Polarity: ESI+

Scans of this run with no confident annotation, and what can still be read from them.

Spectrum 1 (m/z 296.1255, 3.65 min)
95.086|18.5 (C7H11+)
121.101|20.4 (C9H13+)
123.081|25.9 (C8H11O+)
125.060|21.8 (C7H9O2+)
127.112|16.0 (C8H15O+)
157.050|62.4 (C8H8NNaO+•)
158.053|58.9
209.118|67.3 (C12H17O3+)
277.229|18.5
296.126|100.0 (C16H19NNaO3+ precursor)
Annotation?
[M+Na]+ of C16H19NO3; best candidate, uncertain: O=C(C=CC=Cc1ccc(O)c(O)c1)N1CCCCC1. Another ion of the same compound would help confirm this. Estimated probability 0.52.

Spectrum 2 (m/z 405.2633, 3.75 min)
100.076|31.8
107.086|14.7 (C8H11+)
224.128|16.6
323.237|35.2 (C23H31O+)
341.247|35.8 (C23H33O2+)
351.232|39.9 (C24H31O2+)
353.248|14.7
369.242|100.0 (C24H33O3+)
370.246|30.0
387.253|38.4 (C24H35O4+)
What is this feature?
C24H37O5+; most likely C24H36O5 as [M+H]+. No structure assigned. Estimated probability 0.92.
Candidates for C24H36O5 [M+H]+, with the chance of each: 0.19 7beta-hydroxy-3,12-dioxo-5beta-cholan-24-oate, CC(CCC(=O)O)C1CCC2C3C(O)CC4CC(=O)CCC4(C)C3CC(=O)C12C | 0.05 3alpha-Hydroxy-1,7-dioxo-5beta-cholan-24-oic Acid, CC(CCC(=O)O)C1CCC2C3C(=O)CC4CC(O)CC(=O)C4(C)C3CCC12C | 0.05 6,7-diketolithocholic acid, CC(CCC(=O)O)C1CCC2C3C(=O)C(=O)C4CC(O)CCC4(C)C3CCC12C | 0.03 2beta,3beta-Dihydroxy-6-oxo-5alpha-chol-7-en-24-oic acid, CC(CCC(=O)O)C1CCC2C3=CC(=O)C4CC(O)C(O)CC4(C)C3CCC21C | 0.68 something else

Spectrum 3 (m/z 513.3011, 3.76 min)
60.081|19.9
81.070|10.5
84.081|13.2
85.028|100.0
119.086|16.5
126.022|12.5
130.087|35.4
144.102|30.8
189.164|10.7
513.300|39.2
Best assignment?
Candidate ion formulas, none certain: C22H45N2O11+ (95% of fragment height). Under C22H45N2O11+: assigned ions: 189.164 C14H21+, 144.102 C7H14NO2+, 130.087 C6H12NO2+, 119.086 C9H11+, 85.028 C4H5O2+, 84.081 C5H10N+, 81.070 C6H9+, 60.081 C3H10N+.
